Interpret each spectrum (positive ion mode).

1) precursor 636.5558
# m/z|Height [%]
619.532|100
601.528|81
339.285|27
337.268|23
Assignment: Ion formula probably C39H74NO5+. A better scan would help confirm this. Elutes at 22.7 min.

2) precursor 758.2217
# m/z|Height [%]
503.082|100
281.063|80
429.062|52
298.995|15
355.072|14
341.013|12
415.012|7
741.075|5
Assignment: Reads as siloxane background ion. A better scan would help confirm this. Elutes at 22.8 min.

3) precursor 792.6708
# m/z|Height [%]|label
264.269|100|C18H34N+
252.269|12|C17H34N+
282.279|12|C18H36NO+
614.624|4|C42H80NO+
Assignment: Probably HexCer 42:2;O2, C48H91NO8, as [M+H-H2O]+. Elutes at 23.5 min.

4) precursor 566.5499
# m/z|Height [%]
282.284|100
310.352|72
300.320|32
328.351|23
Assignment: Ion formula probably C36H72NO3+. A better scan would help confirm this. Some main peaks are unassigned, so the spectrum may be mixed. Elutes at 23.5 min.

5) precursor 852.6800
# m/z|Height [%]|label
184.043|100|
793.655|22|
185.058|20|C5H14O5P+
792.657|8|
186.031|6|C7H9NO3P+
Assignment: Ion formula probably C50H95NO7P+. A better scan would help confirm this. Elutes at 23.0 min.

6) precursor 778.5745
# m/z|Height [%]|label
392.330|100|
387.318|30|
760.637|19|
420.346|14|C26H46NO3+
734.603|6|
653.623|5|
654.623|4|
Assignment: Composition C45H81NO7P+; not identified further. A better scan would help confirm this. Elutes at 22.5 min.

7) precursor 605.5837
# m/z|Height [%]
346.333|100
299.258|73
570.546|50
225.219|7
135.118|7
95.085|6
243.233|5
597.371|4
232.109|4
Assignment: Reads as inorganic or metal-containing ion. A better scan would help confirm this. Elutes at 22.7 min.

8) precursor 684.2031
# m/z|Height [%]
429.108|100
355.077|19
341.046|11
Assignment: Reads as siloxane background ion. A better scan would help confirm this. Elutes at 21.7 min.

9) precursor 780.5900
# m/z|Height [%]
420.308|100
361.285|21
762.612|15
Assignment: Ion formula probably C45H83NO7P+. A better scan would help confirm this. Elutes at 23.1 min.

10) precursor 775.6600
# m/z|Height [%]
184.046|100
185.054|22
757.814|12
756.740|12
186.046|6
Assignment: Ion formula probably C44H90N2O6P+. The selected precursor is its M+2 isotope peak. Elutes at 22.7 min.

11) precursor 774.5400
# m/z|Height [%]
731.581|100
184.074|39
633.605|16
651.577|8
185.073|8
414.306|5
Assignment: Ion formula probably C45H77NO7P+. A better scan would help confirm this. Some main peaks are unassigned, so the spectrum may be mixed. Elutes at 22.0 min.

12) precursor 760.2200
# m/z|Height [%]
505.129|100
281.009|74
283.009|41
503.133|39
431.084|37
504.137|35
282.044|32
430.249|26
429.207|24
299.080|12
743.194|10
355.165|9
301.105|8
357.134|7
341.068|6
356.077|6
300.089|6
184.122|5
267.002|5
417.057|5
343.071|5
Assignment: Reads as siloxane background ion. A better scan would help confirm this. Elutes at 22.9 min.

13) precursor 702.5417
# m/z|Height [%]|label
364.265|100|C25H34NO+
390.297|31|
339.316|24|
684.619|20|
313.328|5|
Assignment: Composition C39H77NO7P+; not identified further. A better scan would help confirm this. Elutes at 21.8 min.

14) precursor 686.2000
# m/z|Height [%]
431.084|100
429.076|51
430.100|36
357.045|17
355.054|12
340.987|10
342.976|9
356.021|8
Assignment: Reads as siloxane background ion. A better scan would help confirm this. Elutes at 21.8 min.

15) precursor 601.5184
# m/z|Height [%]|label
601.520|100|C39H69O4+ precursor
95.085|28|C7H11+
109.101|20|C8H13+
263.237|16|C18H31O+
121.101|15|C9H13+
135.117|14|C10H15+
545.494|14|C36H65O3+ loss of C3H4O
123.117|12|C9H15+
265.253|10|C18H33O+
527.483|10|C36H63O2+ loss of C3H6O2
149.133|10|C11H17+
97.101|9|C7H13+
137.133|7|C10H17+
163.148|7|C12H19+
93.070|6|C7H9+
107.086|6|C8H11+
245.227|6|C18H29+
247.242|5|C18H31+
161.133|5|C12H17+
151.148|5|C11H19+
175.148|4|C13H19+
133.101|4|C10H13+
111.117|4|C8H15+
546.497|4|
147.117|4|C11H15+
584.577|4|
119.086|3|C9H11+
165.164|3|C12H21+
Assignment: Ion formula probably C39H69O4+. Elutes at 22.5 min.

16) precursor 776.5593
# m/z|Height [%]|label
392.282|100|
385.278|30|C28H35N+•
758.596|16|
Assignment: Ion formula probably C45H79NO7P+. Elutes at 21.7 min.

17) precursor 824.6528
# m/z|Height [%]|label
184.075|100|C12H10NO+
764.720|12|
765.627|6|
Assignment: C48H91NO7P+; most likely C48H90NO7P as [M+H]+. No structure assigned. Elutes at 23.0 min.

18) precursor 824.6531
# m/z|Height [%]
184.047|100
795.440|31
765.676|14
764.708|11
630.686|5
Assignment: Ion formula probably C48H91NO7P+. A better scan would help confirm this. Elutes at 23.2 min.

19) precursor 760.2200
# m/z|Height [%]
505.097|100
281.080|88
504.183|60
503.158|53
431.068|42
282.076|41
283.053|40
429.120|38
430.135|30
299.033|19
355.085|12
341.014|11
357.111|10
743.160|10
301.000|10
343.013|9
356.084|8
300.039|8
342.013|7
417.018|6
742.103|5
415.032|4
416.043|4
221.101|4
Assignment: Reads as siloxane background ion. A better scan would help confirm this. Elutes at 22.8 min.

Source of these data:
Instrument: LTQ Velos ETD
Study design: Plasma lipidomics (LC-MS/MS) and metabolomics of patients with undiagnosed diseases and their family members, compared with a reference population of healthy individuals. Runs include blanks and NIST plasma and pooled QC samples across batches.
Run type: pooled QC
Method: LC-MS/MS lipidomics, positive mode
Data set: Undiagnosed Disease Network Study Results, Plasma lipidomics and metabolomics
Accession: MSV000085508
